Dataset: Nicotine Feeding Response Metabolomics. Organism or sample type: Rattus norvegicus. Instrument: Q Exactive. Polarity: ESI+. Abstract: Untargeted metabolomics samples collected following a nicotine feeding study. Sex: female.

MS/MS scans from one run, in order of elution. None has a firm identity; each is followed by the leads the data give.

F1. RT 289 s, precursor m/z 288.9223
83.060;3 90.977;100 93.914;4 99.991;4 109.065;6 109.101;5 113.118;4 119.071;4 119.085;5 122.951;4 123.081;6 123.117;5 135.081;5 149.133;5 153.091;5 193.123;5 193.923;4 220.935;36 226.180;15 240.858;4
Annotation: No confident formula. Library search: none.

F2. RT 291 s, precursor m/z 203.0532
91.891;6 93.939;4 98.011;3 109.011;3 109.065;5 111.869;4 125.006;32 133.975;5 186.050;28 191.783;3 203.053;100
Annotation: Likely Diphenylsulfoxide, [O-][S+](c1ccccc1)c1ccccc1 (C12H10OS, [M+H]+). Class: Benzene and substituted derivatives. (p = 0.72).
Chance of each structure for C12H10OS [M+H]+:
  Diphenylsulfoxide, [O-][S+](c1ccccc1)c1ccccc1: 0.72
  other: 0.28
Peak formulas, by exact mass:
  109.011 C6H5S+ (loss of C6H6O)
  125.006 C6H5OS+ from *[S+]([O-])c1ccccc1
  186.050 C12H10S+•
  203.053 C12H11OS+ (precursor)

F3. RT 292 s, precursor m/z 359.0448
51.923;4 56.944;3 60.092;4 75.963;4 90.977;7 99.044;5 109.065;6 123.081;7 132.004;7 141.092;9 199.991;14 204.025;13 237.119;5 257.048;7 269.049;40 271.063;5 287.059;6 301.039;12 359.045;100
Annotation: By mass alone: 141.092 C8H13O2+, 123.081 C8H11O+, 109.065 C7H9O+, 99.044 C5H7O2+. No confident formula. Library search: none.

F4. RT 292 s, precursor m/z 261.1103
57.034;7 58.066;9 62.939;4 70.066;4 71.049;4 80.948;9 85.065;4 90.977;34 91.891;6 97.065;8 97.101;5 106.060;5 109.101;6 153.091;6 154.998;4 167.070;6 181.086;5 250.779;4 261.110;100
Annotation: By mass alone: 109.101 C8H13+, 97.101 C7H13+, 97.065 C6H9O+, 85.065 C5H9O+, 71.049 C4H7O+, 70.066 C4H8N+, 58.066 C3H8N+, 57.034 C3H5O+. No confident formula. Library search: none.

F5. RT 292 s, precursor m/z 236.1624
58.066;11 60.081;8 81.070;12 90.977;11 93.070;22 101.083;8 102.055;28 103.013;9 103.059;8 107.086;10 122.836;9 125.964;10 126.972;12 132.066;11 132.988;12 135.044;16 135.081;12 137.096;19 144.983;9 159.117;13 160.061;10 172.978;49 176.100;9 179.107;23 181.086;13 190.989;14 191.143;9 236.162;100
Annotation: Composition C12H23NNaO2+; not identified further. This ion alone may not settle the call.

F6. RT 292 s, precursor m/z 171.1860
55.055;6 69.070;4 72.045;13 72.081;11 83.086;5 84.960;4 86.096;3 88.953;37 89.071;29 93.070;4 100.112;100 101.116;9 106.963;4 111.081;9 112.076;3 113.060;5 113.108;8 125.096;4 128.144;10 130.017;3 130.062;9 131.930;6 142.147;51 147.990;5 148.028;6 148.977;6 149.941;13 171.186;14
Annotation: C10H23N2+; most likely C10H22N2 as [M+H]+. No structure assigned. (p = 0.86).
Chance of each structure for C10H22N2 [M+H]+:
  N,N,N',N'-tetraethylethene-1,2-diamine, CCN(C=CN(CC)CC)CC: 0.15
  other: 0.85
Peak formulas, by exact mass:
  55.055 C4H7+
  72.081 C4H10N+ (loss of C6H13N)
  83.086 C6H11+ (loss of C4H12N2)
  93.070 C7H9+ (loss of C3H14N2)
  100.112 C6H14N+ (loss of C4H9N)
  113.108 C6H13N2+ (loss of C4H10)
  128.144 C8H18N+ (loss of C2H5N)
  171.186 C10H23N2+ (precursor)

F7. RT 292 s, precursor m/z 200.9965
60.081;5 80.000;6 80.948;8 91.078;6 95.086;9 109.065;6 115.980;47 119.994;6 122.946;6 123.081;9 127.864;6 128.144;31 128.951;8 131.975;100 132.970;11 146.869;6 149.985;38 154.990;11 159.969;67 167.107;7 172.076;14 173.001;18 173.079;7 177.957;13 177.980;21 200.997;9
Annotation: Likely inorganic or metal-containing ion. (p = 0.80)

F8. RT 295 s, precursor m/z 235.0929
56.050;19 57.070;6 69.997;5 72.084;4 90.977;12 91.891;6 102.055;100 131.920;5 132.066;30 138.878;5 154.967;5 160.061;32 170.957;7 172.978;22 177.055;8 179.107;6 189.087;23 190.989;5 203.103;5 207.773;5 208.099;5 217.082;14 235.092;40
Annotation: Tentatively Ethylenediaminetriacetic acid, O=C(O)CNCCN(CC(=O)O)CC(=O)O (C8H14N2O6, [M+H]+). Class: Carboxylic acids and derivatives. (p = 0.67).
Chance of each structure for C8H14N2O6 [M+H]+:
  Ethylenediaminetriacetic acid, O=C(O)CNCCN(CC(=O)O)CC(=O)O: 0.67
  other: 0.33
Peak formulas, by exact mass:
  56.050 C3H6N+
  57.070 C4H9+
  102.055 C4H8NO2+
  132.066 C5H10NO3+
  160.061 C6H10NO4+ (loss of C2H5NO2)
  189.087 C7H13N2O4+ (loss of CH2O2)
  217.082 C8H13N2O5+ (loss of H2O)
  235.092 C8H15N2O6+ (precursor)
